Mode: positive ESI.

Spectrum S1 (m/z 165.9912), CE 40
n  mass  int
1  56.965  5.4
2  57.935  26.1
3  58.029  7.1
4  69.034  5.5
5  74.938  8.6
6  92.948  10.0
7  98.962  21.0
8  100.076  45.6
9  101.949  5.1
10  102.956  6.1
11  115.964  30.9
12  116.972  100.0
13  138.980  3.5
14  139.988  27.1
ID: Reads as inorganic or metal-containing ion. Estimated probability 0.80.

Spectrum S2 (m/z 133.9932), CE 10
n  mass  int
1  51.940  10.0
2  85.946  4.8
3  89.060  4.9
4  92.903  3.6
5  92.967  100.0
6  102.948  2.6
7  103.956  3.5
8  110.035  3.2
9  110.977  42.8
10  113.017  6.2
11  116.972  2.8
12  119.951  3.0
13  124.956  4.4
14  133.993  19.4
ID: Reads as inorganic or metal-containing ion. Estimated probability 0.80.

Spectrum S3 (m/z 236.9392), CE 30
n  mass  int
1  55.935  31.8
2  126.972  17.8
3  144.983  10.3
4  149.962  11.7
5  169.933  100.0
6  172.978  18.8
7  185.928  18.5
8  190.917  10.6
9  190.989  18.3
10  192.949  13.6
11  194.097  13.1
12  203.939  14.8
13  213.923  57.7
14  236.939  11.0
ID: Reads as inorganic or metal-containing ion. Estimated probability 0.80.

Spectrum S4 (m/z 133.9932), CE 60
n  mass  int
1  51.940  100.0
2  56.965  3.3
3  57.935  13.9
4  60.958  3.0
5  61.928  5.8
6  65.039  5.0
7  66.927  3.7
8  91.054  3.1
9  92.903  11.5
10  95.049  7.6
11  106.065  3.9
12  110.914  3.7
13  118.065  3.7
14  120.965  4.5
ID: Reads as inorganic or metal-containing ion. Estimated probability 0.80.

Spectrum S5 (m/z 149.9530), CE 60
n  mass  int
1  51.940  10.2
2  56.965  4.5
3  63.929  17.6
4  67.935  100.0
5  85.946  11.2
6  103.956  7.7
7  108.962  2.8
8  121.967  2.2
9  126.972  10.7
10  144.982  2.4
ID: Reads as inorganic or metal-containing ion. Estimated probability 0.80.

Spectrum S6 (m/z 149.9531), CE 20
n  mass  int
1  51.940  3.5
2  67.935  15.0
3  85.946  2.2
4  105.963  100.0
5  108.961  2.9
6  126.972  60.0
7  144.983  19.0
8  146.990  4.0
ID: Reads as inorganic or metal-containing ion. Estimated probability 0.80.

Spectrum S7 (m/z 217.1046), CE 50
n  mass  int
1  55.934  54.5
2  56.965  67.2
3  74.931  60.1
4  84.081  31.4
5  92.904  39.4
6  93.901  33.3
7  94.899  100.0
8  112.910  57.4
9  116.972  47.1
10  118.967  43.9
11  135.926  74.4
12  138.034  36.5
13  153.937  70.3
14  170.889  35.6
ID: Small ions: 84.081 C5H10N+. Often a marker: 84.081 (lysine or pipecolate immonium); isomers are possible. No confident formula. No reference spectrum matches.

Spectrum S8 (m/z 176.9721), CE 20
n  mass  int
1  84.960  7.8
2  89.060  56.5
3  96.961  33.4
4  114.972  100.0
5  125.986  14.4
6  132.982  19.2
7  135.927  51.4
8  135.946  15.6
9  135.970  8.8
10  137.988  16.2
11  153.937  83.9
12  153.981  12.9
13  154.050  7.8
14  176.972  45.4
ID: Reads as inorganic or metal-containing ion. Estimated probability 0.80.

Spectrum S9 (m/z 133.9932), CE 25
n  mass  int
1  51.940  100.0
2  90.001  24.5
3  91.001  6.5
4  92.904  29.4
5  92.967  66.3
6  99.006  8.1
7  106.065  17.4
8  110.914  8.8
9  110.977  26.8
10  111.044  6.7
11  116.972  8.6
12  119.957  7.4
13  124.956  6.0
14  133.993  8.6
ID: Reads as inorganic or metal-containing ion. Estimated probability 0.80.

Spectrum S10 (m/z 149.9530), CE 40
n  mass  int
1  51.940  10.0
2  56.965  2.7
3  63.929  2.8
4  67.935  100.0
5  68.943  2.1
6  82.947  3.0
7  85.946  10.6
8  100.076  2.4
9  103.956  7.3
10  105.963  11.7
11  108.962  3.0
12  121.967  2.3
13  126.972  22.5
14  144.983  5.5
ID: Reads as inorganic or metal-containing ion. Estimated probability 0.80.

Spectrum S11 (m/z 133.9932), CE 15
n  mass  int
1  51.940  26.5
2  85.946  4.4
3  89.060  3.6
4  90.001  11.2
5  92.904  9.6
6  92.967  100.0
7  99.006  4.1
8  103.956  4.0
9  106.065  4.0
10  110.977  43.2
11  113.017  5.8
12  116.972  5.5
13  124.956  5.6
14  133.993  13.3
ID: Reads as inorganic or metal-containing ion. Estimated probability 0.80.

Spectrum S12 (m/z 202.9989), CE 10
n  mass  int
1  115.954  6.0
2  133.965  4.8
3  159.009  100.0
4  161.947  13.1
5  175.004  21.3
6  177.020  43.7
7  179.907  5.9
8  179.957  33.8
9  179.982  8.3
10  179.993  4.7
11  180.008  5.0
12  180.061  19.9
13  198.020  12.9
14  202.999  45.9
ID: Precursor loses CO to 175.004, CO2 to 159.009. No confident formula. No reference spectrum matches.

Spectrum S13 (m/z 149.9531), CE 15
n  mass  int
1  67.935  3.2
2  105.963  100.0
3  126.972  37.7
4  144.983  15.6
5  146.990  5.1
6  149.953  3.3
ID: Reads as inorganic or metal-containing ion. Estimated probability 0.80.

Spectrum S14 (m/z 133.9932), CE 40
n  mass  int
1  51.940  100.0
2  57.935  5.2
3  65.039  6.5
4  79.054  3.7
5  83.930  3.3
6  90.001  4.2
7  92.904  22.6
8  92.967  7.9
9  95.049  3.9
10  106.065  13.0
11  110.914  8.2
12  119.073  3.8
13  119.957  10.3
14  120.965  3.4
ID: Reads as inorganic or metal-containing ion. Estimated probability 0.80.

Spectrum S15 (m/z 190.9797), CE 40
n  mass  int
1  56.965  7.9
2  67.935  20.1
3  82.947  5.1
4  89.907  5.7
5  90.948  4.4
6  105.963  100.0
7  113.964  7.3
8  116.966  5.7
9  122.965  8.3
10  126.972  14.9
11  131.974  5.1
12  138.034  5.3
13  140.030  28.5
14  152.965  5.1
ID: Reads as inorganic or metal-containing ion. Estimated probability 0.65.

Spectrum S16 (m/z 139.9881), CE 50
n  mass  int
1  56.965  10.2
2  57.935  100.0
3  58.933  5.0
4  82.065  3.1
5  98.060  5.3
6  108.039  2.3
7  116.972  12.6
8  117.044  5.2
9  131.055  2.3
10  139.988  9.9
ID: Reads as inorganic or metal-containing ion. Estimated probability 0.80.

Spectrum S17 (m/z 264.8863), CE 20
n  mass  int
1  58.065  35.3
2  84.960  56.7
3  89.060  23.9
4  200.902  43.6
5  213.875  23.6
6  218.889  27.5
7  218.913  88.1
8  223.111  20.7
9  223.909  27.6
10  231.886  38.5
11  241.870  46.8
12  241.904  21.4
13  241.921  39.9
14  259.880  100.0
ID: Reads as inorganic or metal-containing ion. Estimated probability 0.80.

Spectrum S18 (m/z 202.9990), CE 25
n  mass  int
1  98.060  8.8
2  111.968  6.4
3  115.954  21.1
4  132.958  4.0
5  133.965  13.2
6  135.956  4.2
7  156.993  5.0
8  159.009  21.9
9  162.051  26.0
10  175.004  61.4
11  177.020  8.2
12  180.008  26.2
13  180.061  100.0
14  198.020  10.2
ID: Reads as metal adduct ion. Estimated probability 0.57.

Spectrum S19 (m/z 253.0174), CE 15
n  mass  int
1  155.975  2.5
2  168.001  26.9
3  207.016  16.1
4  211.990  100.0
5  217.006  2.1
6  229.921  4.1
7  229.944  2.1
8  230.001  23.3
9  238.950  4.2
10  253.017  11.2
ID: Likely calcium adduct ion: CaC5H13N2O5S+. Estimated probability 0.53.

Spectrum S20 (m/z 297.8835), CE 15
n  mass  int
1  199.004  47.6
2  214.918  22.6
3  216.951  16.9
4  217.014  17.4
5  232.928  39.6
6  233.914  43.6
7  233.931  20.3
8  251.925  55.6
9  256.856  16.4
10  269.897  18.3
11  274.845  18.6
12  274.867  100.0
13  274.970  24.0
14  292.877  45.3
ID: Reads as inorganic or metal-containing ion. Estimated probability 0.80.

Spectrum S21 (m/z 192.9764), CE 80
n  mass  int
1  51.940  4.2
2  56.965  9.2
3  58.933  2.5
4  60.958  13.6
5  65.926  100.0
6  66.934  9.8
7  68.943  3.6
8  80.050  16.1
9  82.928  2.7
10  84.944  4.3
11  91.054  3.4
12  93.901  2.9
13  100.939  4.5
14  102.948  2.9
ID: Reads as inorganic or metal-containing ion. Estimated probability 0.65.

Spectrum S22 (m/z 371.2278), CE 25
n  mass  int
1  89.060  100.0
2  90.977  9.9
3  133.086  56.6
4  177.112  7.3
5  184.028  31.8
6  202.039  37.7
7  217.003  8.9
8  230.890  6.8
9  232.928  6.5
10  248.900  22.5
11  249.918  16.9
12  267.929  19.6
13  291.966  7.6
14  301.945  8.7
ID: Best ion formula, uncertain: C16H35O9+. Estimated probability 0.83.
Peaks: 89.060 C4H9O2+ | 133.086 C6H13O3+ | 177.112 C8H17O4+

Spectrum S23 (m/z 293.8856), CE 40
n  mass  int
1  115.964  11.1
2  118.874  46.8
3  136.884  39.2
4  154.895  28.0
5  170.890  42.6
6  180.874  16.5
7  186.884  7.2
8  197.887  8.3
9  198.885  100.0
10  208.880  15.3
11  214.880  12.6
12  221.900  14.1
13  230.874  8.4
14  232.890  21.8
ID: Reads as inorganic or metal-containing ion. Estimated probability 0.80.

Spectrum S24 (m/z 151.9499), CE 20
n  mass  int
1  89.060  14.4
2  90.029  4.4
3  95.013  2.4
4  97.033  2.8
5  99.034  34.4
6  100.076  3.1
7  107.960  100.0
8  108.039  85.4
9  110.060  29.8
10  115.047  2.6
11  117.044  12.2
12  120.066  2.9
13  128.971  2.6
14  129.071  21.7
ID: Precursor loses CO2 to 107.960. No confident formula. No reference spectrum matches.

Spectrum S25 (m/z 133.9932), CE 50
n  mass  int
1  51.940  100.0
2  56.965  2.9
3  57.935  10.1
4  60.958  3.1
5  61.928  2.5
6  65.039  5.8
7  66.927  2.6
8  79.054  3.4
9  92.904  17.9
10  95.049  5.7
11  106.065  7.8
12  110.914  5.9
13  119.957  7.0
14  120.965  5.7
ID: Reads as inorganic or metal-containing ion. Estimated probability 0.80.

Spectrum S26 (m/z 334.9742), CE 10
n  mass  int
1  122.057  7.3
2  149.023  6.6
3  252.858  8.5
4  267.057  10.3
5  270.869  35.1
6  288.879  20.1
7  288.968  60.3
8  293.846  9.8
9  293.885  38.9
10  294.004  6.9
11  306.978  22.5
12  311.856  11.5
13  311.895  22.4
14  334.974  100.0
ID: Reads as inorganic or metal-containing ion. Estimated probability 0.65.

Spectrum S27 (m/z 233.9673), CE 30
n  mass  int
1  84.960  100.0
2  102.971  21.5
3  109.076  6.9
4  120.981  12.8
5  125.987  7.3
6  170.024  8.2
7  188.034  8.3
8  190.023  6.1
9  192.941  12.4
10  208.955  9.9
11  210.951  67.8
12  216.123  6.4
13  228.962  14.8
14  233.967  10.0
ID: Reads as inorganic or metal-containing ion. Estimated probability 0.80.

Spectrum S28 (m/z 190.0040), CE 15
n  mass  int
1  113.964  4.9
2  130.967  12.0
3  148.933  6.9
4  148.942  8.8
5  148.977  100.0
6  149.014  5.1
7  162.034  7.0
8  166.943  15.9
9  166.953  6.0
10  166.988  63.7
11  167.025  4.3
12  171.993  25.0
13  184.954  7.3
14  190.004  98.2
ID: Reads as inorganic or metal-containing ion. Estimated probability 0.80.

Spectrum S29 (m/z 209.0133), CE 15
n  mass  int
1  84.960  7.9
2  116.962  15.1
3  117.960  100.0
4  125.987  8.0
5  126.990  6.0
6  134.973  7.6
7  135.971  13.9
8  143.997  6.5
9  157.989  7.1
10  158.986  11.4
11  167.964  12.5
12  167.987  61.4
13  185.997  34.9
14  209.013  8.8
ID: Reads as inorganic or metal-containing ion. Estimated probability 0.80.

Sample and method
Study organism: Homo sapiens
Study: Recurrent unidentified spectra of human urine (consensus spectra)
